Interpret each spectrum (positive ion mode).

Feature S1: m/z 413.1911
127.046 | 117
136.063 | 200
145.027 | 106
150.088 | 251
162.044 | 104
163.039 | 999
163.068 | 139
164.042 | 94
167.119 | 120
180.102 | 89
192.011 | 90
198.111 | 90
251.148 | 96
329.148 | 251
Likely formula C19H28N2O8 ([M+H]+, ion C19H29N2O8+). A better scan would help confirm this. Eluted at 170 s.
Structure candidates for C19H28N2O8 [M+H]+, most likely first: O=C(C=Cc1ccc(O)c(O)c1)NCCCCNCC(=O)C(O)C(O)C(O)CO (in silico) (13%); other (87%)
Peak formulas, by exact mass: m/z 329.148 C18H21N2O4+ (loss of CH8O4); m/z 251.148 C11H23O6+; m/z 198.111 C10H16NO3+; m/z 180.102 C10H14NO2+; m/z 167.119 C9H15N2O+; m/z 163.039 C9H7O3+

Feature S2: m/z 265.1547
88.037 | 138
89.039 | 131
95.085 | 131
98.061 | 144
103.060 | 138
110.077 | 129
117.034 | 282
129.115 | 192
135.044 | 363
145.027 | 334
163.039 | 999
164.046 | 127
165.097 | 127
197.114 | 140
Likely formula C14H20N2O3 ([M+H]+, ion C14H21N2O3+). Eluted at 211 s.
Structure candidates, most likely first: CNCCCCNC(=O)C=Cc1ccc(O)c(O)c1 as [M+H]+ (in silico) (4%); N-(5-aminopentyl)-3-(3,4-dihydroxyphenyl)prop-2-enamide, NCCCCCNC(=O)C=Cc1ccc(O)c(O)c1 as [M+H]+ (in silico) (3%); CC(C)=CCNC(=O)C=Cc1ccc(O)c(O)c1 as [M+NH4]+ (3%); other (90%)
Peak formulas, by exact mass: m/z 163.039 C9H7O3+; m/z 145.027 C9H5O2+; m/z 135.044 C8H7O2+; m/z 117.034 C8H5O+; m/z 95.085 C7H11+; m/z 89.039 C7H5+

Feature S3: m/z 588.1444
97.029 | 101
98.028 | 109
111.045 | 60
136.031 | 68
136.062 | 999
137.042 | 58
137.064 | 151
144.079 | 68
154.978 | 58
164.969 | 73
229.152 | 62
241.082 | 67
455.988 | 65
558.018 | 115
By mass alone: 111.045 C6H7O2+, 97.029 C5H5O2+. Ranked ion formulas (unconfirmed): C28H25F3N3O6S+ (score 0.24, explains 90%). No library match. Eluted at 191 s.

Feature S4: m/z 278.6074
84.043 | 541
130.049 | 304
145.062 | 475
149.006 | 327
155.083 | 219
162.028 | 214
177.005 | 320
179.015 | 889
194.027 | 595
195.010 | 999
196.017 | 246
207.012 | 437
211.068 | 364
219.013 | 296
No formula scored well. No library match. Eluted at 176 s.

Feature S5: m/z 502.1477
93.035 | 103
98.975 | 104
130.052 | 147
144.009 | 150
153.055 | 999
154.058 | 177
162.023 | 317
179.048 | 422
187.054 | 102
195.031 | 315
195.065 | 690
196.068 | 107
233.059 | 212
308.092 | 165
Ion formula probably C20H28N3O10S+. Likely class: Carboxylic acids and derivatives. Eluted at 205 s.
Peak formulas, by exact mass: m/z 195.065 C10H11O4+; m/z 162.023 C5H8NO3S+; m/z 153.055 C8H9O3+; m/z 98.975 H3O4S+

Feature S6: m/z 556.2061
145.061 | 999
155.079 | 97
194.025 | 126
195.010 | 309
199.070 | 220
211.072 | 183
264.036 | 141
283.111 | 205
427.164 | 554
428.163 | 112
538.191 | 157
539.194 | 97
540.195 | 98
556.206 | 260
Likely formula C23H33N5O9S ([M+H]+, ion C23H34N5O9S+). Likely class: Carboxylic acids and derivatives. Eluted at 178 s.
Peak formulas, by exact mass: m/z 556.206 C23H34N5O9S+ (precursor); m/z 427.164 C18H27N4O6S+; m/z 211.072 C9H11N2O4+; m/z 195.010 C9H7O3S+; m/z 145.061 C5H9N2O3+

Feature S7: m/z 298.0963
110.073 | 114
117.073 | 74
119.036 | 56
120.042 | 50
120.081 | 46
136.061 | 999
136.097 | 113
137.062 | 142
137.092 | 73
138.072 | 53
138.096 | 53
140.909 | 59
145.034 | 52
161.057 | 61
Likely formula C11H15N5O3S ([M+H]+, ion C11H16N5O3S+). Likely class: 5'-deoxyribonucleosides. Eluted at 168 s.
Structure candidates for C11H15N5O3S [M+H]+, most likely first: 5'-methylthioadenosine, CSCC1OC(n2cnc3c(N)ncnc32)C(O)C1O (10%); CSC1C(O)C(CO)OC1n1cnc2c(N)ncnc21 (8%); CC1(n2cnc3c(N)ncnc32)OC(CO)C(O)C1S (4%); other (78%)
Peak formulas, by exact mass: m/z 136.061 C5H6N5+; m/z 120.081 C8H10N+; m/z 119.036 C5H3N4+; m/z 117.073 C6H13S+

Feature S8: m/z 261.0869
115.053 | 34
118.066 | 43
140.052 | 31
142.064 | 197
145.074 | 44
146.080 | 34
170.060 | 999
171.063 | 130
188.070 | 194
[M+H]+ of C13H12N2O4; best candidate, uncertain: O=C(O)C1Cc2c([nH]c3ccccc23)C(C(=O)O)N1. Eluted at 199 s.
Structure candidates for C13H12N2O4 [M+H]+, most likely first: O=C(O)C1Cc2c([nH]c3ccccc23)C(C(=O)O)N1 (59%); other (41%)
Peak formulas, by exact mass: m/z 188.070 C11H10NO2+ (loss of C2H3NO2); m/z 170.060 C11H8NO+ (loss of C2H5NO3); m/z 142.064 C10H8N+; m/z 118.066 C8H8N+

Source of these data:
Source: Solanum tuberosum
Acquired on: maXis Impact
This injection: treatment: Microwaved; flesh color: Purple; strain: Purple Majesty; material: potato tuber; method: C18 reversed-phase, positive polarity, maXis Impact
Title: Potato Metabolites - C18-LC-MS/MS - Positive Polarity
Tags: Potato metabolites
MassIVE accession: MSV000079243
